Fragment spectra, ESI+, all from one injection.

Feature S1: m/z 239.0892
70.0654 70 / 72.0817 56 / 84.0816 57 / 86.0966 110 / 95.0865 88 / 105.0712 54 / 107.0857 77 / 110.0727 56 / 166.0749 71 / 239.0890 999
Fragments with one fitting formula: 107.0857 C8H11+, 95.0865 C7H11+, 86.0966 C5H12N+, 84.0816 C5H10N+, 70.0654 C4H8N+. No confident formula. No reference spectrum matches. Eluted at 2.4 min.

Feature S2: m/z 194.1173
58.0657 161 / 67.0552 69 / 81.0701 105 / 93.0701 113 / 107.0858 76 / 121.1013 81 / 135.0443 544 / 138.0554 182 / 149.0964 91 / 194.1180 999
C11H16NO2+; most likely C11H15NO2 as [M+H]+. No structure assigned. Eluted at 2.4 min.
Annotated peaks: 58.0657 C3H8N+ | 67.0552 C5H7+ | 81.0701 C6H9+ | 93.0701 C7H9+ | 107.0858 C8H11+ loss of C3H5NO2 | 121.1013 C9H13+ loss of C2H3NO2 | 135.0443 C8H7O2+ loss of C3H9N | 138.0554 C7H8NO2+ loss of C4H8 | 149.0964 C10H13O+ loss of CH3NO | 194.1180 C11H16NO2+ (precursor)

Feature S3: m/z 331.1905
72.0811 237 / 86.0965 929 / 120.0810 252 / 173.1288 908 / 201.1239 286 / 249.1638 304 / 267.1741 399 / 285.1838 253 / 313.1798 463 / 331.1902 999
Mass differences fit H2O to 313.1798, CH2O2 to 285.1838, CH2O2 + H2O to 267.1741. Fragments with one fitting formula: 120.0810 C8H10N+, 86.0965 C5H12N+, 72.0811 C4H10N+. No confident formula. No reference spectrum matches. Eluted at 2.4 min.

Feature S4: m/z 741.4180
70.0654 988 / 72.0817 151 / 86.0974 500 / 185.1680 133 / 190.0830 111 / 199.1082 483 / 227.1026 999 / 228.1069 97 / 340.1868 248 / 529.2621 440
C33H57N8O11+; most likely C33H56N8O11 as [M+H]+. No structure assigned. Eluted at 2.4 min.
Annotated peaks: 70.0654 C4H8N+ | 72.0817 C4H10N+ | 86.0974 C5H12N+ | 199.1082 C9H15N2O3+ | 227.1026 C10H15N2O4+

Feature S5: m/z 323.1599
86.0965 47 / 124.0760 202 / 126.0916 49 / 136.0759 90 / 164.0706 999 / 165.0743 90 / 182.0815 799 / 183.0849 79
Best ion formula, uncertain: C16H23N2O5+. Eluted at 2.4 min.
Annotated peaks: 86.0965 C5H12N+ | 124.0760 C7H10NO+ | 126.0916 C7H12NO+ | 136.0759 C8H10NO+ | 164.0706 C9H10NO2+ | 182.0815 C9H12NO3+

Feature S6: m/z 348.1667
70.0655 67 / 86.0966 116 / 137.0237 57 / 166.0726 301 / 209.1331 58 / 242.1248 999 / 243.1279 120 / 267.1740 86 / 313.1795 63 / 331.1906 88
Best ion formula, uncertain: C15H26NO8+. The call may need more than this one scan. Eluted at 2.4 min.
Annotated peaks: 70.0655 C4H8N+ | 86.0966 C5H12N+ | 137.0237 C7H5O3+ | 242.1248 C8H20NO7+

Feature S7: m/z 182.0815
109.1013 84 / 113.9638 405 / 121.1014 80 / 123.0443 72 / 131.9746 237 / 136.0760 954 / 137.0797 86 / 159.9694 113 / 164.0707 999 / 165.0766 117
C9H12NO3+; most likely C9H11NO3 as [M+H]+. No structure assigned. Eluted at 2.4 min.
Annotated peaks: 123.0443 C7H7O2+ loss of C2H5NO | 136.0760 C8H10NO+ loss of CH2O2 | 164.0707 C9H10NO2+ loss of H2O

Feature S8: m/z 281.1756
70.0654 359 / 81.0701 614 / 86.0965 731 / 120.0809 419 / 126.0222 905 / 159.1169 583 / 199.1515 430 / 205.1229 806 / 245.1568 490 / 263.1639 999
Fragments with one fitting formula: 159.1169 C12H15+, 120.0809 C8H10N+, 86.0965 C5H12N+, 81.0701 C6H9+, 70.0654 C4H8N+. No confident formula. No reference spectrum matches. Eluted at 2.4 min.

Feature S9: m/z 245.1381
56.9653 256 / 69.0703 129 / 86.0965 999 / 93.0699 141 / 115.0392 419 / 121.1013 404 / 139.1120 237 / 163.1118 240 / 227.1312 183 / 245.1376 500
Fragments with one fitting formula: 121.1013 C9H13+, 115.0392 C5H7O3+, 93.0699 C7H9+, 86.0965 C5H12N+, 69.0703 C5H9+. No confident formula. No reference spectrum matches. Eluted at 2.4 min.

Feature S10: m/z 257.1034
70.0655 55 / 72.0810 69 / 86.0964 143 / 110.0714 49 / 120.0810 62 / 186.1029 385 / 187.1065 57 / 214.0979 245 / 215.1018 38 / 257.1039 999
Likely Lumiflavin, Cc1cc2nc3c(O)nc(=O)nc-3n(C)c2cc1C (C13H12N4O2, [M+H]+). Eluted at 2.4 min.
Ranked candidates for C13H12N4O2 [M+H]+: Lumiflavin, Cc1cc2nc3c(O)nc(=O)nc-3n(C)c2cc1C (0.77) | not listed (0.23)
Annotated peaks: 70.0655 C4H8N+ | 110.0714 C5H8N3+ | 120.0810 C8H10N+ | 186.1029 C11H12N3+ loss of C2HNO2 | 214.0979 C12H12N3O+ loss of HNCO | 257.1039 C13H13N4O2+ (precursor)

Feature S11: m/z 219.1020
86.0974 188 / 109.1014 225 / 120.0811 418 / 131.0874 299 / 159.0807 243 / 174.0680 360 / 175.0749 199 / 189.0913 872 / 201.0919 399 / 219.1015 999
Mass differences fit H2O to 201.0919, CH2O to 189.0913, C2H4O2 to 159.0807. Fragments with one fitting formula: 109.1014 C8H13+, 86.0974 C5H12N+. No confident formula. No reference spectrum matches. Eluted at 2.4 min.

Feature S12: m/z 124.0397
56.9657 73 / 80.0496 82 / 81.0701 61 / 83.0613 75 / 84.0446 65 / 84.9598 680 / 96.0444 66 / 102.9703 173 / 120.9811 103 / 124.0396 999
Best ion formula, uncertain: C6H6NO2+. Possibly formed in the source. Eluted at 2.4 min.

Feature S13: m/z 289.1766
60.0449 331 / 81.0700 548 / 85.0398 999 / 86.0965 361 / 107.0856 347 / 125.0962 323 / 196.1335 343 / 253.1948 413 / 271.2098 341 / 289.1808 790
Mass differences fit C8H13NO5 to 86.0965. Fragments with one fitting formula: 107.0856 C8H11+, 86.0965 C5H12N+, 85.0398 C3H5N2O+, 81.0700 C6H9+, 60.0449 C2H6NO+. No confident formula. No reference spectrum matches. Eluted at 2.5 min.

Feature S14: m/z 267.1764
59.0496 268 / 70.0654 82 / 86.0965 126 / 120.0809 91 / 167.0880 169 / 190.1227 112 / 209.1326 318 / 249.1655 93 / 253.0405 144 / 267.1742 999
Mass differences fit H2O to 249.1655. Fragments with one fitting formula: 59.0496 C3H7O+. No confident formula. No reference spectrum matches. Eluted at 2.5 min.

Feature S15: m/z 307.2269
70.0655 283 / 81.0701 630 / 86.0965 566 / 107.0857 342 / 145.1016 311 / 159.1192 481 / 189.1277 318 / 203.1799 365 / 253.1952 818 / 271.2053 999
Mass differences fit 2 H2O to 271.2053, 3 H2O to 253.1952. Fragments with one fitting formula: 145.1016 C11H13+, 107.0857 C8H11+, 86.0965 C5H12N+, 81.0701 C6H9+, 70.0655 C4H8N+. No confident formula. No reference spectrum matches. Eluted at 2.5 min.

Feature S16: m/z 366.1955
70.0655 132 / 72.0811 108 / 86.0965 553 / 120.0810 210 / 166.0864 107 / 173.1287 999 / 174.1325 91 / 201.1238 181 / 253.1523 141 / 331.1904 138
Fragments with one fitting formula: 120.0810 C8H10N+, 86.0965 C5H12N+, 72.0811 C4H10N+, 70.0655 C4H8N+. No confident formula. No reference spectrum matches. Eluted at 2.5 min.

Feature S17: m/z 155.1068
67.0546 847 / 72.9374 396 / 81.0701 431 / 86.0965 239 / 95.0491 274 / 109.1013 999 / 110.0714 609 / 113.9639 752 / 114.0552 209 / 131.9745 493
Mass differences fit CH2O2 to 109.1013. Fragments with one fitting formula: 109.1013 C8H13+, 86.0965 C5H12N+, 81.0701 C6H9+, 67.0546 C5H7+. No confident formula. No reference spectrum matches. Eluted at 2.5 min.

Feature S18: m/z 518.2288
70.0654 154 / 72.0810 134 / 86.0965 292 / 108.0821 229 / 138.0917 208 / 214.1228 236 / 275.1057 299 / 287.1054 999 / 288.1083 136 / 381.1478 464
Fragments with one fitting formula: 138.0917 C8H12NO+, 86.0965 C5H12N+, 72.0810 C4H10N+, 70.0654 C4H8N+. No confident formula. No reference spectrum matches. Eluted at 2.5 min.

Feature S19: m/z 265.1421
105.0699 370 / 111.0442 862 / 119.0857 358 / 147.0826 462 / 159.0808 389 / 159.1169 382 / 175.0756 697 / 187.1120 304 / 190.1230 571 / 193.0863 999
Fragments with one fitting formula: 159.1169 C12H15+, 119.0857 C9H11+, 105.0699 C8H9+. No confident formula. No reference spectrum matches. Eluted at 2.5 min.

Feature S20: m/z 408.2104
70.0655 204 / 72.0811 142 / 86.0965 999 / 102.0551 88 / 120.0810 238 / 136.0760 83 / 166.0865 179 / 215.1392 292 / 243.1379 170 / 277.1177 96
Tentatively Ile-Glu-Phe, CCC(C)C(N)C(=O)NC(CCC(=O)O)C(=O)NC(Cc1ccccc1)C(=O)O or a related isomer (C20H29N3O6, [M+H]+). Eluted at 2.5 min.
Ranked candidates for C20H29N3O6 [M+H]+: Ile-Glu-Phe, CCC(C)C(N)C(=O)NC(CCC(=O)O)C(=O)NC(Cc1ccccc1)C(=O)O (0.34) | Leu-Glu-Phe, CC(C)CC(N)C(=O)NC(CCC(=O)O)C(=O)NC(Cc1ccccc1)C(=O)O (0.09) | Glu-Ile-Phe, CCC(C)C(NC(=O)C(N)CCC(=O)O)C(=O)NC(Cc1ccccc1)C(=O)O (0.04) | not listed (0.53)
Annotated peaks: 70.0655 C4H8N+ | 72.0811 C4H10N+ | 86.0965 C5H12N+ | 102.0551 C4H8NO2+ | 120.0810 C8H10N+ | 136.0760 C8H10NO+ | 166.0865 C9H12NO2+ | 215.1392 C10H19N2O3+ | 243.1379 C16H19O2+ | 277.1177 C14H17N2O4+

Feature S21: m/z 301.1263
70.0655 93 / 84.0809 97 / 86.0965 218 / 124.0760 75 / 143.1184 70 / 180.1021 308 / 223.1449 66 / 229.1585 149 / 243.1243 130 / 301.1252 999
Fragments with one fitting formula: 143.1184 C7H15N2O+, 124.0760 C7H10NO+, 86.0965 C5H12N+, 84.0809 C5H10N+, 70.0655 C4H8N+. No confident formula. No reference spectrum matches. Eluted at 2.5 min.

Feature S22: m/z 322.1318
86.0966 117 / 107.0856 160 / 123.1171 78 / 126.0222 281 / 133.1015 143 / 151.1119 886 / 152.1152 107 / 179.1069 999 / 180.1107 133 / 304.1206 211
Best ion formula, uncertain: C13H24NO6S+. Eluted at 2.5 min.
Annotated peaks: 86.0966 C5H12N+ | 107.0856 C8H11+ | 123.1171 C9H15+ | 126.0222 C2H8NO3S+ | 133.1015 C10H13+ | 151.1119 C10H15O+ | 179.1069 C11H15O2+ | 304.1206 C13H22NO5S+ loss of H2O

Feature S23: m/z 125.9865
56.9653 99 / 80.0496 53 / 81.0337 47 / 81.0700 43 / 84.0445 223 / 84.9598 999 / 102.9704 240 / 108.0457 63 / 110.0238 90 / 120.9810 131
Likely calcium adduct ion: CaC3H4NO2+. Eluted at 2.5 min.

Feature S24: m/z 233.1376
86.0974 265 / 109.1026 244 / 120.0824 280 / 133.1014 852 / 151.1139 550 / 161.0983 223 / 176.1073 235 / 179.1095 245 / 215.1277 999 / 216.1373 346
Mass differences fit H2O to 215.1277. Fragments with one fitting formula: 133.1014 C10H13+, 86.0974 C5H12N+. No confident formula. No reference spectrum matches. Eluted at 2.5 min.

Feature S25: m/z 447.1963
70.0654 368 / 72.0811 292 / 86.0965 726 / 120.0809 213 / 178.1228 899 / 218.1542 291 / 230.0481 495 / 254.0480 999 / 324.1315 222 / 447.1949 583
Fragments with one fitting formula: 120.0809 C8H10N+, 86.0965 C5H12N+, 72.0811 C4H10N+, 70.0654 C4H8N+. No confident formula. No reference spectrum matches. Eluted at 2.5 min.

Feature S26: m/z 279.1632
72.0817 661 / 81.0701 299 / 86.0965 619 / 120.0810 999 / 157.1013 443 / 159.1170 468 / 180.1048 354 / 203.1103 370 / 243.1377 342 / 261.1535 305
Mass differences fit H2O to 261.1535. Fragments with one fitting formula: 159.1170 C12H15+, 157.1013 C12H13+, 120.0810 C8H10N+, 86.0965 C5H12N+, 81.0701 C6H9+, 72.0817 C4H10N+. No confident formula. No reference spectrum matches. Eluted at 2.5 min.

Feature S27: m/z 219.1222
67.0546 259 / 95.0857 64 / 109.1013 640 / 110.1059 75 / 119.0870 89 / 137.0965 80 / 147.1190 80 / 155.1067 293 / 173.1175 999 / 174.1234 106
Tentatively 2-Hydroxydecanedioic acid, O=C(O)CCCCCCCC(O)C(=O)O (C10H18O5, [M+H]+). Eluted at 2.6 min.
Ranked candidates for C10H18O5 [M+H]+: 2-Hydroxydecanedioic acid, O=C(O)CCCCCCCC(O)C(=O)O (0.56) | not listed (0.44)
Annotated peaks: 67.0546 C5H7+ | 95.0857 C7H11+ | 109.1013 C8H13+ | 137.0965 C9H13O+ loss of CH6O4 | 155.1067 C9H15O2+ loss of CH2O2 + H2O | 173.1175 C9H17O3+ loss of CH2O2

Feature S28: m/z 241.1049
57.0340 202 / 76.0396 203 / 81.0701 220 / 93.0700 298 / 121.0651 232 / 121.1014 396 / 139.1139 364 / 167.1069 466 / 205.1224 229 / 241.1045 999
Fragments with one fitting formula: 81.0701 C6H9+, 76.0396 C2H6NO2+, 57.0340 C3H5O+. No confident formula. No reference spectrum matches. Eluted at 2.6 min.

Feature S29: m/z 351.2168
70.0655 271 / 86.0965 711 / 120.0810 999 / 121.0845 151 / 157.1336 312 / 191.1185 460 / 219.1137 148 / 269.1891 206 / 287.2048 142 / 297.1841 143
Mass differences fit 3 H2O to 297.1841. Fragments with one fitting formula: 120.0810 C8H10N+, 86.0965 C5H12N+, 70.0655 C4H8N+. No confident formula. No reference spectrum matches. Eluted at 2.6 min.

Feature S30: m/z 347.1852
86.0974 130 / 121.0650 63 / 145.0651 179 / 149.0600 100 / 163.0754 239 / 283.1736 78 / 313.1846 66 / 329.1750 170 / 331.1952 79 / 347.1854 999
Mass differences fit H2O to 329.1750. Fragments with one fitting formula: 86.0974 C5H12N+. No confident formula. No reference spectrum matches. Eluted at 2.6 min.

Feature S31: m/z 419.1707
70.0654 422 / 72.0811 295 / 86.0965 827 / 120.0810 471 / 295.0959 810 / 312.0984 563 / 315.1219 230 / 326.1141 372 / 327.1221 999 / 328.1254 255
Fragments with one fitting formula: 120.0810 C8H10N+, 86.0965 C5H12N+, 72.0811 C4H10N+, 70.0654 C4H8N+. No confident formula. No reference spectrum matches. Eluted at 2.6 min.

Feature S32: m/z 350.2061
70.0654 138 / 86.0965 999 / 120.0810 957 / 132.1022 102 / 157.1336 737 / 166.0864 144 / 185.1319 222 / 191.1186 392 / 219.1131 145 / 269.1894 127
C18H28N3O4+; most likely C18H27N3O4 as [M+H]+. No structure assigned. Likely class: Polypeptides. Eluted at 2.6 min.
Ranked candidates for C18H27N3O4 [M+H]+: Ala-Ile-Phe, CCC(C)C(NC(=O)C(C)N)C(=O)NC(Cc1ccccc1)C(=O)O (0.08) | Leu-Ala-Phe, CC(C)CC(N)C(=O)NC(C)C(=O)NC(Cc1ccccc1)C(=O)O (0.05) | not listed (0.87)
Annotated peaks: 70.0654 C4H8N+ | 86.0965 C5H12N+ | 120.0810 C8H10N+ | 132.1022 C6H14NO2+ | 157.1336 C8H17N2O+ | 166.0864 C9H12NO2+ | 185.1319 C14H17+ | 191.1186 C11H15N2O+ | 219.1131 C12H15N2O2+ | 269.1894 C17H23N3+•

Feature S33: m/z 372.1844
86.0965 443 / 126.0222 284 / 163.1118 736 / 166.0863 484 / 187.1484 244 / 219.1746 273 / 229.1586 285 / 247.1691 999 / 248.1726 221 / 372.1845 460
C18H30NO5S+; most likely C18H29NO5S as [M+H]+. No structure assigned. Eluted at 2.6 min.
Annotated peaks: 86.0965 C5H12N+ | 126.0222 C2H8NO3S+ | 163.1118 C11H15O+ | 166.0863 C9H12NO2+ | 187.1484 C14H19+ | 219.1746 C15H23O+ | 229.1586 C16H21O+ | 247.1691 C16H23O2+ | 372.1845 C18H30NO5S+ (precursor)

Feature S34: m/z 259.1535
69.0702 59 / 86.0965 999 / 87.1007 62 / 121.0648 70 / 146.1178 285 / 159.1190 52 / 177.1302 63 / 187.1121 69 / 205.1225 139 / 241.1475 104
Mass differences fit 3 H2O to 205.1225. Fragments with one fitting formula: 86.0965 C5H12N+, 69.0702 C5H9+. No confident formula. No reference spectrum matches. Eluted at 2.6 min.

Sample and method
Organism or sample type: Mus musculus
MS platform: Q-Exactive
Preparation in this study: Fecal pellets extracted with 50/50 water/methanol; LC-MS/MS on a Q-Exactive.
Time: collection 17
Cage: 2
Treatment: intermittent hypoxia (IHH)
Latitude and longitude as deposited: 32.84 N, 117.26 W
Material: feces
Extract: 50/50 water/methanol
Setting: In chamber
Medium: high-fat diet
Dose: 8 weeks
Genotype: LDLR knockout
Title: Mouse Fecal Metabolites
MassIVE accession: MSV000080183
